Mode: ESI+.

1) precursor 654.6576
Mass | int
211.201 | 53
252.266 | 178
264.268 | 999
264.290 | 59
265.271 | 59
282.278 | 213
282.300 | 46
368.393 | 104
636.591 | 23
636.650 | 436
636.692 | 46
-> Ion formula probably C42H86NO3+. What was isolated is the M+2 isotope of that ion. Elutes at 536 s.

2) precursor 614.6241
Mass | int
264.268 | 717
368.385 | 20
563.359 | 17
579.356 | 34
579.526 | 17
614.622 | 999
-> Ion formula probably C42H80NO+. Elutes at 536 s.
Peak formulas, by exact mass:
- 264.268: C18H34N+
- 614.622: C42H80NO+ (precursor)

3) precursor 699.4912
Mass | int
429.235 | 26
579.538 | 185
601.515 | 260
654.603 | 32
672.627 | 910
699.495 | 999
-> Ion formula probably C37H73NaO8P+. A better scan would help confirm this. Elutes at 534 s.

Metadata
Organism or sample type: Homo sapiens
Method: QTOF positive mode
Material: plasma
Data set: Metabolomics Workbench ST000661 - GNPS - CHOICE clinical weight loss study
